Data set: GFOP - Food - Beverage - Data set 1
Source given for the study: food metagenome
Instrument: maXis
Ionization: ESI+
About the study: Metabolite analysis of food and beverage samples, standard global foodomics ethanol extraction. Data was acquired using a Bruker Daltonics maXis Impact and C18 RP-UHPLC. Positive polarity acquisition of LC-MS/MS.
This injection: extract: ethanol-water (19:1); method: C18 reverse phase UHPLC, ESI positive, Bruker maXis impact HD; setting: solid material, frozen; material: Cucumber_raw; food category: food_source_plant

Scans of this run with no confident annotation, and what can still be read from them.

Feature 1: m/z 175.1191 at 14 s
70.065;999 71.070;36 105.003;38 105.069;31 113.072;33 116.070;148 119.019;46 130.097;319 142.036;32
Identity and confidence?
Likely Arginine, NC(N)=NCCCC(N)C(=O)O (C6H14N4O2, [M+H]+). Class: Carboxylic acids and derivatives.
Possible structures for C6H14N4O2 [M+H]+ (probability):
  83% Arginine, NC(N)=NCCCC(N)C(=O)O
  17% other
Peaks:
  130.097 C5H12N3O+ (loss of CH3NO)
  116.070 C5H10NO2+ (piece *CCCC(N)C(=O)O)
  70.065 C4H8N+ (loss of C2H7N3O2)

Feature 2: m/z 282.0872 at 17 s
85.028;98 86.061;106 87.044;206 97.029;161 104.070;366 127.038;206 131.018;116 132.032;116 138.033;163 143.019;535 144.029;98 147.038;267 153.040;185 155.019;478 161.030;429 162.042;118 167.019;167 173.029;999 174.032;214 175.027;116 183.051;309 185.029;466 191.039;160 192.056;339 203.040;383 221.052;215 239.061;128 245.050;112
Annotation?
By mass alone: 104.070 C4H10NO2+, 97.029 C5H5O2+, 87.044 C4H7O2+, 86.061 C4H8NO+, 85.028 C4H5O2+.

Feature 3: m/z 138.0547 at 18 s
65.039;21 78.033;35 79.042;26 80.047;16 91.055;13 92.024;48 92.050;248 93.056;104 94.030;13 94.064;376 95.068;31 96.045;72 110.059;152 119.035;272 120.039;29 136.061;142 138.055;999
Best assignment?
Ion formula C7H8NO2+; adduct and structure open. A better scan would help confirm this.

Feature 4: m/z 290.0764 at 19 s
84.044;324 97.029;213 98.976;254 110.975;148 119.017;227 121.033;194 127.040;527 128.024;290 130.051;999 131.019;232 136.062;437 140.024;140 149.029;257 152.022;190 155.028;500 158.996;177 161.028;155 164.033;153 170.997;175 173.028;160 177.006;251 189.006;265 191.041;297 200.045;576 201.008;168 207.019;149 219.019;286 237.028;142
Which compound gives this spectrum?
Neutral losses: C6H10O5 to 128.024. By mass alone: 130.051 C5H8NO3+, 127.040 C6H7O3+, 84.044 C4H6NO+.

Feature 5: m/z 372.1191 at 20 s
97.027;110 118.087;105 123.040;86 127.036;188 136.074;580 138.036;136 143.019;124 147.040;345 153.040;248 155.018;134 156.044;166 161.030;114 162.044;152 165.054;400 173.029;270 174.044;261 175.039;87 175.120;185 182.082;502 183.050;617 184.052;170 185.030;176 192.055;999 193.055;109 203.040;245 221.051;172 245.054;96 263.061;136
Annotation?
Neutral losses: C6H12O6 to 192.055. By mass alone: 118.087 C5H12NO2+.

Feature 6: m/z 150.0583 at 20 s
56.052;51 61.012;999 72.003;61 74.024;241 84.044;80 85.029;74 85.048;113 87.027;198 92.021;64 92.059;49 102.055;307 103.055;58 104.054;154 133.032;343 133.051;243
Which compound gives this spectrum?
Methionine, CSCCC(N)C(=O)O; C5H11NO2S, [M+H]+. No standard was run.

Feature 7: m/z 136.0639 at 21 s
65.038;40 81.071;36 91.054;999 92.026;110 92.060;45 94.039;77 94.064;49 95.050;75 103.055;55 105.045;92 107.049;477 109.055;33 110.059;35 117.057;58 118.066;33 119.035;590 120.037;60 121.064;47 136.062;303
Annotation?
By mass alone: 95.050 C6H7O+, 91.054 C7H7+.

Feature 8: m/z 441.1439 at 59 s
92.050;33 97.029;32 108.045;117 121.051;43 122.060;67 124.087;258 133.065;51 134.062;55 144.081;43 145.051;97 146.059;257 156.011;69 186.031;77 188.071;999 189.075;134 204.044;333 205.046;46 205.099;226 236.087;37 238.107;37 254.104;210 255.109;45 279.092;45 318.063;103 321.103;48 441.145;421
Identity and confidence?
Likely Cc1cc(C)nc(NS(=O)(=O)c2ccc(NC3OC(CO)C(O)C(O)C3O)cc2)n1 (C18H24N4O7S, [M+H]+).
Possible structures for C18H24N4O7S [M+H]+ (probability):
  73% Cc1cc(C)nc(NS(=O)(=O)c2ccc(NC3OC(CO)C(O)C(O)C3O)cc2)n1
  27% other
Peaks:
  441.145 C18H25N4O7S+ (precursor)
  318.063 C12H16NO7S+ (piece *S(=O)(=O)c1ccc(NC2OC(CO)C(O)C(O)C2O)cc1)
  279.092 C12H15N4O2S+ (piece *Nc1ccc(S(=O)(=O)Nc2nc(C)cc(C)n2)cc1)
  254.104 C12H16NO5+ (piece *c1ccc(NC2OC(CO)C(O)C(O)C2O)cc1)
  188.071 C11H10NO2+
  156.011 C6H6NO2S+
  146.059 C9H8NO+
  145.051 C7H5N4+
  144.081 C10H10N+
  133.065 C9H9O+
  124.087 C6H10N3+ (piece *Nc1nc(C)cc(C)n1)
  122.060 C7H8NO+
  121.051 C5H5N4+
  108.045 C6H6NO+

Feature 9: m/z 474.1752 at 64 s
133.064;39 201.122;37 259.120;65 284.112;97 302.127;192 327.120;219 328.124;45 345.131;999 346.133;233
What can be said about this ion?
Likely Folinic acid, Nc1nc(=O)c2c([nH]1)NCC(CNc1ccc(C(=O)NC(CCC(=O)O)C(=O)O)cc1)N2C=O (C20H23N7O7, [M+H]+). Class: Carboxylic acids and derivatives.
Possible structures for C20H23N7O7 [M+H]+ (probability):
  74% Folinic acid, Nc1nc(=O)c2c([nH]1)NCC(CNc1ccc(C(=O)NC(CCC(=O)O)C(=O)O)cc1)N2C=O
  5% CN1C(=O)c2nc(N)nc(=O)n2CC1CNc1ccc(C(=O)NC(CCC(=O)O)C(=O)O)cc1
  3% 10-Formyltetrahydrofolate, Nc1nc2c(c(=O)[nH]1)NC(CN(C=O)c1ccc(C(=O)NC(CCC(=O)O)C(=O)O)cc1)CN2
  18% other
Peaks:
  345.131 C15H17N6O4+ (loss of C5H7NO3)
  259.120 C13H15N4O2+

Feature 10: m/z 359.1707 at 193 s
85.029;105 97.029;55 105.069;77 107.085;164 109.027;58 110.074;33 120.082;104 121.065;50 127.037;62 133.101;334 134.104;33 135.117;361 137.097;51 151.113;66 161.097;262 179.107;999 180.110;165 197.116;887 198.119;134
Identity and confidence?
Candidate ion formulas, none certain: C18H23N4O4+, score 0.12. Neutral losses: C6H10O5 to 197.116, C6H12O6 to 179.107. By mass alone: 135.117 C10H15+, 133.101 C10H13+, 105.069 C8H9+, 97.029 C5H5O2+, 85.029 C4H5O2+.

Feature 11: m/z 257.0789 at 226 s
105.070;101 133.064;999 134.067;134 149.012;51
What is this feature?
Tentatively 1'-Acetoxychavicol acetate, C=CC(OC(C)=O)c1ccc(OC(C)=O)cc1 or a related isomer (C13H14O4, [M+Na]+).
Possible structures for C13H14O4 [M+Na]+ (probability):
  37% 1'-Acetoxychavicol acetate, C=CC(OC(C)=O)c1ccc(OC(C)=O)cc1
  5% 4-hydroxy cinnamyl alcohol diacetate, CC(=O)OCC=Cc1ccc(OC(C)=O)cc1
  58% other
Peaks:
  133.064 C9H9O+ (loss of C4H5NaO3)
  105.070 C8H9+ (loss of C5H5NaO4)

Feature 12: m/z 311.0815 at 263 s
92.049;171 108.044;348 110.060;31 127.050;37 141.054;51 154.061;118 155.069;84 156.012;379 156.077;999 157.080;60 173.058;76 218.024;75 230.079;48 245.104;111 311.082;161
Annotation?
Likely Sulfadimethoxine, COc1cc(NS(=O)(=O)c2ccc(N)cc2)nc(OC)n1 (C12H14N4O4S, [M+H]+). Class: Benzene and substituted derivatives.
Possible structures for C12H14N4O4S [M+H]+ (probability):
  79% Sulfadimethoxine, COc1cc(NS(=O)(=O)c2ccc(N)cc2)nc(OC)n1
  9% sulphamoprine, COc1cc(OC)nc(NS(=O)(=O)c2ccc(N)cc2)n1
  5% Sulfadoxine, COc1ncnc(NS(=O)(=O)c2ccc(N)cc2)c1OC
  7% other
Peaks:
  311.082 C12H15N4O4S+ (precursor)
  245.104 C12H13N4O2+ (loss of H2O2S)
  218.024 C6H8N3O4S+ (piece *S(=O)(=O)Nc1cc(OC)nc(OC)n1)
  156.077 C6H10N3O2+ (piece *Nc1cc(OC)nc(OC)n1)
  156.012 C6H6NO2S+ (piece *S(=O)(=O)c1ccc(N)cc1)
  154.061 C6H8N3O2+ (piece *Nc1cc(OC)nc(OC)n1)
  141.054 C7H9O3+ (loss of C5H6N4OS)
  108.044 C6H6NO+
  92.049 C6H6N+ (piece *c1ccc(N)cc1)

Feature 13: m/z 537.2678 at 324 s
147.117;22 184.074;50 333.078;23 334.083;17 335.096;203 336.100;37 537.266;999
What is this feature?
Candidate ion formulas, none certain: C32H41O5S+, score 0.09. By mass alone: 147.117 C11H15+.

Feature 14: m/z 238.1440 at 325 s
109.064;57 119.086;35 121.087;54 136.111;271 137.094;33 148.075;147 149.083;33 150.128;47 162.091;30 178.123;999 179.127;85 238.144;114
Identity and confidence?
C13H20NO3+; most likely C13H19NO3 as [M+H]+. No structure assigned.
Peaks:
  238.144 C13H20NO3+ (precursor)
  178.123 C11H16NO+ (loss of C2H4O2)
  150.128 C10H16N+ (loss of C3H4O3)
  148.075 C9H10NO+ (loss of C4H10O2)
  136.111 C9H14N+ (loss of C4H6O3)
  109.064 C7H9O+ (loss of C6H11NO2)

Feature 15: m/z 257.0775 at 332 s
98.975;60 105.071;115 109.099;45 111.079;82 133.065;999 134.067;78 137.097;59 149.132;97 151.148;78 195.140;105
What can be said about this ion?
C13H14NaO4+; most likely C13H14O4 as [M+Na]+. No structure assigned.
Possible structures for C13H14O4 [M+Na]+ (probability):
  35% 1'-Acetoxychavicol acetate, C=CC(OC(C)=O)c1ccc(OC(C)=O)cc1
  5% 4-hydroxy cinnamyl alcohol diacetate, CC(=O)OCC=Cc1ccc(OC(C)=O)cc1
  60% other
Peaks:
  137.097 C9H13O+ (loss of C4HNaO3)
  133.065 C9H9O+ (loss of C4H5NaO3)
  105.071 C8H9+ (loss of C5H5NaO4)

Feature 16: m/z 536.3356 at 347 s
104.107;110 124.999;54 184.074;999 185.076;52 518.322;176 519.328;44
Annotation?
Tentatively the lipid LPC 18:2;O (C26H50NO8P, [M+H]+).
Peaks:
  518.322 C26H49NO7P+ (loss of H2O)
  184.074 C5H15NO4P+
  124.999 C2H6O4P+
  104.107 C5H14NO+

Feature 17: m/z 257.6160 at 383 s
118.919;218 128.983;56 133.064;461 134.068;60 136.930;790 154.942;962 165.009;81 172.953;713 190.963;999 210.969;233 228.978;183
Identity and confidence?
Reads as inorganic or metal-containing ion.

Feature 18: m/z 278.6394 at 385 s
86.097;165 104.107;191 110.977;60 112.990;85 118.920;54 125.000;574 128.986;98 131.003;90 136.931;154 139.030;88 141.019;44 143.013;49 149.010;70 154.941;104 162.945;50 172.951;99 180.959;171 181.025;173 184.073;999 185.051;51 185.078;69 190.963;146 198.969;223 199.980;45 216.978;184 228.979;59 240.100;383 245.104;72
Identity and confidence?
Unassigned.

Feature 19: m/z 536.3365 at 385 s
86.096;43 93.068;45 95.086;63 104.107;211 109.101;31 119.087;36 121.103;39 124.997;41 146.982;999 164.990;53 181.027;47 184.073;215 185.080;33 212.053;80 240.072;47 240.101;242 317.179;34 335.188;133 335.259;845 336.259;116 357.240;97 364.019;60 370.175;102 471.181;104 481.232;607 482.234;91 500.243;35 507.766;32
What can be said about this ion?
Ion formula probably C26H51NO8P+.
